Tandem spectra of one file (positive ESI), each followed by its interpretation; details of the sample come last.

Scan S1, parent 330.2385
1. 253.1668		10.1 "C14H23NO3+•"
2. 231.1699		15.3 "C11H23N2O3+ (C5H9NO lost)"
3. 199.1445		13.2 "C10H19N2O2+"
4. 173.1287		11.0 "C8H17N2O2+"
5. 171.1485		100.0 "C9H19N2O+"
6. 132.1011		12.3 "C6H14NO2+"
7. 129.1009		10.1
8. 120.0827		12.2
9. 110.0730		13.4
10. 72.0814		77.1 "C4H10N+"
What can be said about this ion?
Ion C16H32N3O4+, likely [M+H]+ of C16H31N3O4; structure open. tR 2.9 min.
Candidates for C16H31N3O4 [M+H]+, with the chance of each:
- Val-Val-Leu, CC(C)CC(NC(=O)C(NC(=O)C(N)C(C)C)C(C)C)C(=O)O (0.29)
- Val-Val-Ile, CCC(C)C(NC(=O)C(NC(=O)C(N)C(C)C)C(C)C)C(=O)O (0.18)
- not listed (0.53)

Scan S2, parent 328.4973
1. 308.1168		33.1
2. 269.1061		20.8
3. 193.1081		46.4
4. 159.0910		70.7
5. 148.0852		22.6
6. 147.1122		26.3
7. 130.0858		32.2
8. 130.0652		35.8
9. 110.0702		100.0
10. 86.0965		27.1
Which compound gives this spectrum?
Fragments with one fitting formula: 86.0965 C5H12N+. tR 3.0 min.

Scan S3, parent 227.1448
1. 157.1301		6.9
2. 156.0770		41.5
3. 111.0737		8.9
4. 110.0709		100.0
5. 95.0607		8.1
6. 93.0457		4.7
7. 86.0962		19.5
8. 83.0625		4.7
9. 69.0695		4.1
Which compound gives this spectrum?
Unassigned. tR 1.4 min.

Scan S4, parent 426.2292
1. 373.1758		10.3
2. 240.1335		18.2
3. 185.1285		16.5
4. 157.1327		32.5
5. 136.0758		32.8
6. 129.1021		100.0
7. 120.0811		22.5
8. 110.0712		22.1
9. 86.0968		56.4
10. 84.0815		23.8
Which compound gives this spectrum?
Fragments with one fitting formula: 157.1327 C8H17N2O+, 136.0758 C8H10NO+, 129.1021 C6H13N2O+, 110.0712 C5H8N3+. tR 3.0 min.

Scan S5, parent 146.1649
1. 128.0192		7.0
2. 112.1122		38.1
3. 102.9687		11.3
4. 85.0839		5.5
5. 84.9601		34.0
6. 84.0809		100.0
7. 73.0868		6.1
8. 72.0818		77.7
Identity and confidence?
Tentative composition C7H20N3+. The call may need more than this one scan. Much of the strong signal is not assigned to this ion. tR 0.2 min.

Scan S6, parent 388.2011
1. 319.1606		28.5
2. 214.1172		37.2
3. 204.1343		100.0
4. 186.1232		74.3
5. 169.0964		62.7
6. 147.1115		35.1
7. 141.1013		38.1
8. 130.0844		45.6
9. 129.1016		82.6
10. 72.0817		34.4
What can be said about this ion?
Formula candidates: C16H30N5O4S+, score 0.20. Fragments with one fitting formula: 169.0964 C8H13N2O2+, 129.1016 C6H13N2O+. tR 0.5 min.

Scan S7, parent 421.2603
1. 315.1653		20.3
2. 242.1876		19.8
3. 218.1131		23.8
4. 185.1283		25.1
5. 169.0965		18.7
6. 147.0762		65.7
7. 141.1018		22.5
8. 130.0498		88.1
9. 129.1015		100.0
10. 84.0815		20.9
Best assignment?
Fragments with one fitting formula: 169.0965 C8H13N2O2+, 147.0762 C5H11N2O3+, 141.1018 C7H13N2O+, 130.0498 C5H8NO3+, 129.1015 C6H13N2O+. tR 2.9 min.

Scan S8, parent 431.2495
1. 229.1176		15.7 "C10H17N2O4+"
2. 203.1379		13.1 "C9H19N2O3+"
3. 202.1259		12.4
4. 201.1225		100.0 "C9H17N2O3+"
5. 173.1272		16.5 "C8H17N2O2+"
6. 156.1011		12.5 "C8H14NO2+"
7. 132.1022		10.4 "C6H14NO2+"
8. 129.1012		12.2 "C6H13N2O+"
9. 110.0715		8.0 "C5H8N3+"
10. 86.0962		13.8 "C5H12N+"
Annotation?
Ion C19H35N4O7+, likely [M+H]+ of C19H34N4O7; structure open. tR 3.3 min.

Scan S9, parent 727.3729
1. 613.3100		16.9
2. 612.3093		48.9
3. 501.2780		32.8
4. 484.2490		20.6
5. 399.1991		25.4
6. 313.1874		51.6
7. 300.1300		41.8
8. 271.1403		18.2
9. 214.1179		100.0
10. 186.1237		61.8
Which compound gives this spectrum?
Not annotated. tR 2.4 min.

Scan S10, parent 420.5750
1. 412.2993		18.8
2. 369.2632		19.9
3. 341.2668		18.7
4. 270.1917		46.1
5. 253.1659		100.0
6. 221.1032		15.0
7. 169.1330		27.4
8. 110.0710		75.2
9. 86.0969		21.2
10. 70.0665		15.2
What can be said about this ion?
Fragments with one fitting formula: 169.1330 C9H17N2O+, 110.0710 C5H8N3+. tR 3.2 min.

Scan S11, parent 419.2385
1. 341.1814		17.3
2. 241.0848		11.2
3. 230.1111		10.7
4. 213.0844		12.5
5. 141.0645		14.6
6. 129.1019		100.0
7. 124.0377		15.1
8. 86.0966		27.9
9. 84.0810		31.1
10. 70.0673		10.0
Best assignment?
Fragments with one fitting formula: 129.1019 C6H13N2O+, 86.0966 C5H12N+, 84.0810 C5H10N+. tR 2.6 min.

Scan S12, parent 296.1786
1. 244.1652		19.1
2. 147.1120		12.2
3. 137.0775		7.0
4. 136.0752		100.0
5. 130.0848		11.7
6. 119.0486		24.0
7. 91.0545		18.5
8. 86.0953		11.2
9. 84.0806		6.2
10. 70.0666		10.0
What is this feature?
Formula candidates: C15H26N3OS+, score 0.09. Fragments with one fitting formula: 136.0752 C8H10NO+, 91.0545 C7H7+, 84.0806 C5H10N+. tR 1.3 min.

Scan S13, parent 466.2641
1. 386.1740		31.3
2. 369.1533		30.1
3. 233.1483		35.1 "C10H21N2O4+"
4. 201.1233		39.5 "C9H17N2O3+"
5. 173.1284		100.0 "C8H17N2O2+"
6. 136.0749		30.4 "C8H10NO+"
7. 132.1019		46.2 "C6H14NO2+"
8. 129.1015		53.2 "C6H13N2O+"
9. 86.0967		71.3 "C5H12N+"
10. 74.0610		38.1
Annotation?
Tentative composition C20H37N5NaO6+. Another ion of the same compound would help confirm this. tR 3.1 min.

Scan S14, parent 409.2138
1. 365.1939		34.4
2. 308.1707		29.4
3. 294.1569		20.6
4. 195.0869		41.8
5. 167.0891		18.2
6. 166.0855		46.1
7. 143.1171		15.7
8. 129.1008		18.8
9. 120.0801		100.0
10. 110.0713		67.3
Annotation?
Fragments with one fitting formula: 143.1171 C7H15N2O+, 120.0801 C8H10N+, 110.0713 C5H8N3+. tR 3.0 min.

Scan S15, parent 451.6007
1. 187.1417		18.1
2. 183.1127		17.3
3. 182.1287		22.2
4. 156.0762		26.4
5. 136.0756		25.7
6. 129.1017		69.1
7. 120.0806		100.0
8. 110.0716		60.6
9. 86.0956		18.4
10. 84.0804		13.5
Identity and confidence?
Fragments with one fitting formula: 156.0762 C6H10N3O2+, 136.0756 C8H10NO+, 129.1017 C6H13N2O+, 120.0806 C8H10N+, 84.0804 C5H10N+. tR 3.3 min.

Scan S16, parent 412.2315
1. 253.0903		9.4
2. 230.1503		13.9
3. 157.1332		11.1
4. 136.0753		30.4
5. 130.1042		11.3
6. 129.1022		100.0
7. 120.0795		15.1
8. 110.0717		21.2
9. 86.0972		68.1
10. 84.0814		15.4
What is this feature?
Fragments with one fitting formula: 157.1332 C8H17N2O+, 136.0753 C8H10NO+, 129.1022 C6H13N2O+. tR 3.0 min.

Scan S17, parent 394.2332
1. 235.1424		16.2
2. 137.0782		10.2
3. 136.0752		100.0 "C8H10NO+"
4. 129.1025		7.7 "C6H13N2O+"
5. 119.0497		4.1 "C8H7O+"
6. 110.0702		4.5 "C5H8N3+"
7. 84.0815		5.0 "C5H10N+"
Annotation?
Ion C20H32N3O5+, likely [M+H]+ of C20H31N3O5; structure open. tR 3.2 min.
Candidates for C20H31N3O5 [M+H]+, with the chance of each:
- Tyr-Val-Ile, CCC(C)C(NC(=O)C(NC(=O)C(N)Cc1ccc(O)cc1)C(C)C)C(=O)O (0.08)
- Tyr-Val-Leu, CC(C)CC(NC(=O)C(NC(=O)C(N)Cc1ccc(O)cc1)C(C)C)C(=O)O (0.07)
- not listed (0.85)

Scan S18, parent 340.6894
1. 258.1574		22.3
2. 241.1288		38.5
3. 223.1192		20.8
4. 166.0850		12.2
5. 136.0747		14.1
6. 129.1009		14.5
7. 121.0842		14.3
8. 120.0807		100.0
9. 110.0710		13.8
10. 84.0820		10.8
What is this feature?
Fragments with one fitting formula: 120.0807 C8H10N+, 110.0710 C5H8N3+. tR 2.7 min.

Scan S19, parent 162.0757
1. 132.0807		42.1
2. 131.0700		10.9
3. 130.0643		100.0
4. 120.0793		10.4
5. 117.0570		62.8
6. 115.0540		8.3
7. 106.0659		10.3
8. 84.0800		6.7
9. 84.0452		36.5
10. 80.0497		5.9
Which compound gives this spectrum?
The ion is C6H12NO4+. A better scan would help confirm this. Much of the strong signal is not assigned to this ion. tR 0.3 min.

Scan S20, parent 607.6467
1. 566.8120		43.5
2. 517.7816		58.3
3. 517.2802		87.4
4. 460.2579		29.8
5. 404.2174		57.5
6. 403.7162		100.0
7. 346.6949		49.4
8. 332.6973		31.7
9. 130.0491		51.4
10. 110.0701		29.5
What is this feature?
Fragments with one fitting formula: 130.0491 C5H8NO3+. tR 3.2 min.

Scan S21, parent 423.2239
1. 243.1330		11.4 "C11H19N2O4+"
2. 242.1510		15.6
3. 197.1288		10.4 "C10H17N2O2+"
4. 181.0965		28.9 "C9H13N2O2+"
5. 164.0684		5.5
6. 147.0446		7.9 "C9H7O2+"
7. 137.0793		6.6
8. 136.0753		100.0 "C8H10NO+"
9. 132.1020		6.8 "C6H14NO2+"
10. 129.1018		8.6 "C6H13N2O+"
Identity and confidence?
[M+H]+ of C20H30N4O6; a weak lead is Tyr-Gln-Leu, CC(C)CC(NC(=O)C(CCC(N)=O)NC(=O)C(N)Cc1ccc(O)cc1)C(=O)O or something close to it. Class: Carboxylic acids and derivatives. tR 2.9 min.
Candidates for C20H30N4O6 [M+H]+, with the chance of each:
- Tyr-Gln-Leu, CC(C)CC(NC(=O)C(CCC(N)=O)NC(=O)C(N)Cc1ccc(O)cc1)C(=O)O (0.34)
- Tyr-Gln-Ile, CCC(C)C(NC(=O)C(CCC(N)=O)NC(=O)C(N)Cc1ccc(O)cc1)C(=O)O (0.11)
- not listed (0.55)

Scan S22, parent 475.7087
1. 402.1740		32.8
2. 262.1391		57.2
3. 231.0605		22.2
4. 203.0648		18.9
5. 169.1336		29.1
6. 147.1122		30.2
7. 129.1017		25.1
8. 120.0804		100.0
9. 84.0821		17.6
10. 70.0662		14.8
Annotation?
Fragments with one fitting formula: 169.1336 C9H17N2O+, 147.1122 C6H15N2O2+, 129.1017 C6H13N2O+, 120.0804 C8H10N+. tR 2.6 min.

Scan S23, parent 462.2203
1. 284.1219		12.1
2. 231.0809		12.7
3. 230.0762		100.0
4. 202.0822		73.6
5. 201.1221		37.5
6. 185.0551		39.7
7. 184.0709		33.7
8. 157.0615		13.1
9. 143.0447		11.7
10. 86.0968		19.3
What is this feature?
Fragments with one fitting formula: 143.0447 C5H7N2O3+. tR 0.6 min.

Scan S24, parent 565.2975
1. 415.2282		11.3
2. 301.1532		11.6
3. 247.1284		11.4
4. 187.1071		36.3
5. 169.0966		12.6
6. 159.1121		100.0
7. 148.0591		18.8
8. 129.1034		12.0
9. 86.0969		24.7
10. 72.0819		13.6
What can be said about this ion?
Formula candidates: C26H41N6O8+, score 0.10. Fragments with one fitting formula: 169.0966 C8H13N2O2+, 159.1121 C7H15N2O2+. tR 3.1 min.

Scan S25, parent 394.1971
1. 233.1633		18.6 "C14H21N2O+"
2. 129.1018		6.0 "C6H13N2O+"
3. 121.0816		9.0
4. 120.0805		100.0 "C8H10N+"
5. 110.0710		11.6 "C5H8N3+"
6. 103.0545		5.7 "C8H7+"
7. 86.0967		28.8 "C5H12N+"
8. 70.0674		5.1
Which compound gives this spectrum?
Ion C19H28N3O6+, likely [M+H]+ of C19H27N3O6; structure open. tR 2.5 min.
Candidates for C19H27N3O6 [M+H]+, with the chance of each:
- Leu-Phe-Asp, CC(C)CC(N)C(=O)NC(Cc1ccccc1)C(=O)NC(CC(=O)O)C(=O)O (0.18)
- Ile-Phe-Asp, CCC(C)C(N)C(=O)NC(Cc1ccccc1)C(=O)NC(CC(=O)O)C(=O)O (0.05)
- not listed (0.77)

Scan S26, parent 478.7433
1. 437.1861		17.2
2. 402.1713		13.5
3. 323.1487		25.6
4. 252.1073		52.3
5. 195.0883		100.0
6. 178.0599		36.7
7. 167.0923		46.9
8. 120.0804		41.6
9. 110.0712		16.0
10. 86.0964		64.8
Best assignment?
Fragments with one fitting formula: 167.0923 C7H11N4O+, 120.0804 C8H10N+, 110.0712 C5H8N3+, 86.0964 C5H12N+. tR 2.7 min.

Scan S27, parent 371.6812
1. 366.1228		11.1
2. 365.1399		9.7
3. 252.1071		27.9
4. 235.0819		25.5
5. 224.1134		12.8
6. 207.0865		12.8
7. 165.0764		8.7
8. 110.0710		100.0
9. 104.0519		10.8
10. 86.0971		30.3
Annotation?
Fragments with one fitting formula: 165.0764 C7H9N4O+, 110.0710 C5H8N3+. tR 2.8 min.

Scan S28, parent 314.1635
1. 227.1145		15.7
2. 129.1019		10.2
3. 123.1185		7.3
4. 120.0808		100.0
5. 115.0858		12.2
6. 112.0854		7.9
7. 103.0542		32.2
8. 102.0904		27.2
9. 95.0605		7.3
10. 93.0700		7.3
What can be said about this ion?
Fragments with one fitting formula: 129.1019 C6H13N2O+, 120.0808 C8H10N+, 103.0542 C8H7+, 95.0605 C5H7N2+, 93.0700 C7H9+. tR 2.4 min.

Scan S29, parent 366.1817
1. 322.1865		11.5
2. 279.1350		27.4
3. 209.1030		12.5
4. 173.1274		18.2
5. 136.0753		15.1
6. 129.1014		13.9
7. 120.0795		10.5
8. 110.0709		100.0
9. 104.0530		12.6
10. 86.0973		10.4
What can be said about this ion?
Fragments with one fitting formula: 136.0753 C8H10NO+, 110.0709 C5H8N3+. tR 2.8 min.

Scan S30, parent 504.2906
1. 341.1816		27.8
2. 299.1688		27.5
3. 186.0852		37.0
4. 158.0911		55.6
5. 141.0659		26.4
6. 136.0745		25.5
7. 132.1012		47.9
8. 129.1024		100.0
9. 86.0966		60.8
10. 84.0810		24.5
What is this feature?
Fragments with one fitting formula: 141.0659 C6H9N2O2+, 132.1012 C6H14NO2+, 129.1024 C6H13N2O+, 86.0966 C5H12N+, 84.0810 C5H10N+. tR 3.1 min.

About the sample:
Organism or sample type: Mus musculus
Instrument: impact
Run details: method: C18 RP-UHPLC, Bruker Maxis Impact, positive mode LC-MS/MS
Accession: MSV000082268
